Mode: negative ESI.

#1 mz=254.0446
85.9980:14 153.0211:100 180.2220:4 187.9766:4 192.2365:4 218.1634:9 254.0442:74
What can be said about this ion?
Tentative composition C9H9ClN5O2-.
